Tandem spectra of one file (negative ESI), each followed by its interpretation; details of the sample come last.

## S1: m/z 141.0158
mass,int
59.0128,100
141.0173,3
Best ion formula, uncertain: C4H6NaO4-. Another ion of the same compound would help confirm this.
Assigned peaks: 59.0128: C2H3O2-

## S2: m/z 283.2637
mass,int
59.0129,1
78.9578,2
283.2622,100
Composition C18H35O2-; not identified further.

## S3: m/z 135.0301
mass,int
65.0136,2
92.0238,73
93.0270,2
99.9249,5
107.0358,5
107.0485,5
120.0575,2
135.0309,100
Ion C5H3N4O-, likely [M-H]- of C5H4N4O; structure open. A better scan would help confirm this.
Assigned peaks: 135.0309: precursor; 107.0358: C4H3N4-; 92.0238: C4H2N3-
Possible structures for C5H4N4O [M-H]- (probability): Hypoxanthine, Oc1ncnc2nc[nH]c12 (0.13); 2-Hydroxypurine, O=c1ncc2[nH]cnc2[nH]1 (0.05); other (0.82)

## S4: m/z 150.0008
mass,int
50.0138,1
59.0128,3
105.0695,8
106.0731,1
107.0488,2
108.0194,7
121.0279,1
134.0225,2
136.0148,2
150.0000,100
Not annotated.

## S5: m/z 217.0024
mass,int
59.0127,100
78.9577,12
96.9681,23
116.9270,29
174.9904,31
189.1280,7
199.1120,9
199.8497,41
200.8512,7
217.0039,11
Precursor loses C2H2O to 174.9904. Low-mass fragments fit 59.0127 C2H3O2-.

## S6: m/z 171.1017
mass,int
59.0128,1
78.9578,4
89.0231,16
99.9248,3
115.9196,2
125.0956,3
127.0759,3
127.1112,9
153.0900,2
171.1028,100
Ranked ion formulas (unconfirmed): C9H15O3- 0.88. If C9H15O3-: assigned ions: 153.0900 C9H13O2-, 127.1112 C8H15O-, 127.0759 C7H11O2-, 125.0956 C8H13O-, 89.0231 C3H5O3-, 59.0128 C2H3O2-. Precursor loses H2O to 153.0900, CO2 to 127.1112, CH2O2 to 125.0956.

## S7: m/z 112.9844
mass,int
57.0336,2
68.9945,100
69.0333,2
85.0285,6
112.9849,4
Likely Trifluoroacetic acid, O=C(O)C(F)(F)F (C2HF3O2, [M-H]-). Likely class: Carboxylic acids and derivatives.
Assigned peaks: 112.9849: precursor; 68.9945: CF3-
Possible structures for C2HF3O2 [M-H]- (probability): Trifluoroacetic acid, O=C(O)C(F)(F)F (0.82); other (0.18)

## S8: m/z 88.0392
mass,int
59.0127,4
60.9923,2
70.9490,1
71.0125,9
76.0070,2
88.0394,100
Ion C3H6NO2-, likely [M-H]- of C3H7NO2; structure open. A better scan would help confirm this.
Assigned peaks: 88.0394: precursor; 71.0125: C3H3O2-; 59.0127: C2H3O2-

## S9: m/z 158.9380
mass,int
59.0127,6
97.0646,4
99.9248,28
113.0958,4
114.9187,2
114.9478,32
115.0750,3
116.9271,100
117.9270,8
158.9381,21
Reads as inorganic or metal-containing ion.

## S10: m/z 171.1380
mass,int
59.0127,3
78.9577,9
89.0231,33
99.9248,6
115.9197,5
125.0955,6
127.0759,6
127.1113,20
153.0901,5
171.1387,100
Ion C10H19O2-, likely [M-H]- of C10H20O2; structure open.

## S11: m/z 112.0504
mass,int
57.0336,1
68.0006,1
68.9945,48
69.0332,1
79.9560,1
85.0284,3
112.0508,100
Best ion formula, uncertain: C4H6N3O-.

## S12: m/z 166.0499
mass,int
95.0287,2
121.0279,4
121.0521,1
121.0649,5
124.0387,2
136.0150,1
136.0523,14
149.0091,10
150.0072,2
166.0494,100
Ion C8H8NO3-, likely [M-H]- of C8H9NO3; structure open.

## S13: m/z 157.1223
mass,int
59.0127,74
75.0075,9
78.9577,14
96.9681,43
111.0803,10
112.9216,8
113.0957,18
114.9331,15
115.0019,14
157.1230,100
Ion C9H17O2-, likely [M-H]- of C9H18O2; structure open.
Assigned peaks: 157.1230: precursor; 113.0957: C7H13O-; 111.0803: C7H11O-; 59.0127: C2H3O2-

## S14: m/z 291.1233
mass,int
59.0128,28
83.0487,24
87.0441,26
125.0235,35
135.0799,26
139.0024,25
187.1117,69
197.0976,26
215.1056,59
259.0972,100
Ion C16H19O5-, likely [M-H]- of C16H20O5; structure open.
Assigned peaks: 215.1056: C14H15O2-; 187.1117: C13H15O-; 135.0799: C9H11O-; 125.0235: C6H5O3-; 87.0441: C4H7O2-; 83.0487: C5H7O-; 59.0128: C2H3O2-
Possible structures for C16H20O5 [M-H]- (probability): COC(=O)C1=CCC2=C(C)C(=O)OC2(O)CC(C)=CCC1 (0.42); sericealactone, (rel)-, C=CC1(C)CC2(O)OC(=O)C(C)=C2CC1C(=C)C(=O)OC (0.11); other (0.47)

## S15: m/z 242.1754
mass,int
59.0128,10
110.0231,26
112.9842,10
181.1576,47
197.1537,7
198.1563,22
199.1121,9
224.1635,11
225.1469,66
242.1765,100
Ranked ion formulas (unconfirmed): C13H24NO3- 0.94. The first would be C13H25NO3 as [M-H]-. If C13H24NO3-: fragments: 225.1469 C13H21O3-, 224.1635 C13H22NO2-, 197.1537 C12H21O2-, 181.1576 C12H21O-, 110.0231 C5H4NO2-, 59.0128 C2H3O2-. Precursor loses NH3 to 225.1469, H2O to 224.1635.

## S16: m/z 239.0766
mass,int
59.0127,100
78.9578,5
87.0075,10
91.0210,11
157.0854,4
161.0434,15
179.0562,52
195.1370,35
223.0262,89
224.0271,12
Composition C8H15O8-; not identified further.

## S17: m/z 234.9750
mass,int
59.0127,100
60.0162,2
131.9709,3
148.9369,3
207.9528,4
Ranked ion formulas (unconfirmed): C6H4ClN2O6- 0.10. Low-mass fragments fit 59.0127 C2H3O2-.

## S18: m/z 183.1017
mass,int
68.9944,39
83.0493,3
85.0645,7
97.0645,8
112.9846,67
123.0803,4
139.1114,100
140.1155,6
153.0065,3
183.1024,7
Composition C10H15O3-; not identified further. A better scan would help confirm this.

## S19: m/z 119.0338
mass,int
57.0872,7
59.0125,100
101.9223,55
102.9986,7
Best ion formula, uncertain: C4H7O4-.
Assigned peaks: 59.0125: C2H3O2-

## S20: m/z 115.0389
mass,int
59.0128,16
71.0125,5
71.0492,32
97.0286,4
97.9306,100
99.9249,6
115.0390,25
Ion C5H7O3-, likely [M-H]- of C5H8O3; structure open.

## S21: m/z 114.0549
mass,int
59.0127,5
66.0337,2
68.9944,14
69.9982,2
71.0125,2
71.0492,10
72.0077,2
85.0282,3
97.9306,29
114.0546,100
Ion C5H8NO2-, likely [M-H]- of C5H9NO2; structure open.

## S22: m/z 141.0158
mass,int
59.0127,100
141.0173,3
Best ion formula, uncertain: C4H6NaO4-. Another ion of the same compound would help confirm this.
Assigned peaks: 59.0127: C2H3O2-

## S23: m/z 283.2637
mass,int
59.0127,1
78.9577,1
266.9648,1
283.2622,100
Ion C18H35O2-, likely [M-H]- of C18H36O2; structure open.

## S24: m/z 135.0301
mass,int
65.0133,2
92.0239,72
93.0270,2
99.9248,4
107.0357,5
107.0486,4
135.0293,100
Ion C5H3N4O-, likely [M-H]- of C5H4N4O; structure open. A better scan would help confirm this.
Assigned peaks: 135.0293: precursor; 107.0357: C4H3N4-; 92.0239: C4H2N3-
Possible structures for C5H4N4O [M-H]- (probability): Hypoxanthine, Oc1ncnc2nc[nH]c12 (0.13); 2-Hydroxypurine, O=c1ncc2[nH]cnc2[nH]1 (0.05); other (0.82)

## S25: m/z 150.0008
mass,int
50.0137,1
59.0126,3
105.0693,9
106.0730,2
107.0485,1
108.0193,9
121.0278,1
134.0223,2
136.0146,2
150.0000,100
No confident match or formula.

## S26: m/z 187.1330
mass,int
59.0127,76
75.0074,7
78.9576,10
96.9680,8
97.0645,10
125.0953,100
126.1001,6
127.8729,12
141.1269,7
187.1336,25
Best ion formula, uncertain: C10H19O3-. The call may need more than this one scan.
Assigned peaks: 187.1336: precursor; 141.1269: C9H17O-; 125.0953: C8H13O-; 97.0645: C6H9O-; 75.0074: C2H3O3-; 59.0127: C2H3O2-

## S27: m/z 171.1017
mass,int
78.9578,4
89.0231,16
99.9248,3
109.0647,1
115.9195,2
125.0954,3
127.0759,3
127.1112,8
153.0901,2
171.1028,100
Ranked ion formulas (unconfirmed): C9H15O3- 0.88. If C9H15O3-: assigned ions: 153.0901 C9H13O2-, 127.1112 C8H15O-, 127.0759 C7H11O2-, 125.0954 C8H13O-, 109.0647 C7H9O-, 89.0231 C3H5O3-. Precursor loses H2O to 153.0901, CO2 to 127.1112, CH2O2 to 125.0954.

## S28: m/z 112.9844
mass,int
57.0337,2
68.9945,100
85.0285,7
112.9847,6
Likely Trifluoroacetic acid, O=C(O)C(F)(F)F (C2HF3O2, [M-H]-). Likely class: Carboxylic acids and derivatives.
Assigned peaks: 112.9847: precursor; 68.9945: CF3-
Possible structures for C2HF3O2 [M-H]- (probability): Trifluoroacetic acid, O=C(O)C(F)(F)F (0.82); other (0.18)

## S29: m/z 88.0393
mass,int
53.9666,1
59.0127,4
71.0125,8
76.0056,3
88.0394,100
Ion C3H6NO2-, likely [M-H]- of C3H7NO2; structure open.
Assigned peaks: 88.0394: precursor; 71.0125: C3H3O2-; 59.0127: C2H3O2-

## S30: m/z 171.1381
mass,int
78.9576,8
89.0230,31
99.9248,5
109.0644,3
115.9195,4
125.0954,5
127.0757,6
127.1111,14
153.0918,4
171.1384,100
Ion C10H19O2-, likely [M-H]- of C10H20O2; structure open.

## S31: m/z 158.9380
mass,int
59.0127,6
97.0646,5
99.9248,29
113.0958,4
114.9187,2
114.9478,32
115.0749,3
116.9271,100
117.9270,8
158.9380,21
Reads as inorganic or metal-containing ion.

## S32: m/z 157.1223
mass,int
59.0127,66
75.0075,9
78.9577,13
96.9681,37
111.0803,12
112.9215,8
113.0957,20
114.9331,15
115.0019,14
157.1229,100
Ion C9H17O2-, likely [M-H]- of C9H18O2; structure open.

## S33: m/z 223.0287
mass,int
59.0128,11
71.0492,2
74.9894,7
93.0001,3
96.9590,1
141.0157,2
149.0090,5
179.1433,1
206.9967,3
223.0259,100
Ranked ion formulas (unconfirmed): C8H7N4O2S- 0.82. The first would be C8H8N4O2S as [M-H]-. If C8H7N4O2S-: fragment formulas: 74.9894 C2H3OS-, 59.0128 C2H3O2-.

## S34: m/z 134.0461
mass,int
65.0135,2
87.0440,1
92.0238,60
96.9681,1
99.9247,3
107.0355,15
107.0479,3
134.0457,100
Best ion formula, uncertain: C4H8NO4-. Another ion of the same compound would help confirm this.

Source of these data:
Organism listed for the study: Rattus norvegicus
MS platform: Thermo Q Exactive HF-X Orbitrap
Run details: method: negative ion mode, reversed phase HSS T3; chromatography: Reversed phase; ACQUITY UPLC HSS T3 (100 x 2.1mm,1.8um); material: Rat H9C2 cell line
Study: The metabolic effects of succinylation and desuccinylation of HADHB at lysine 292
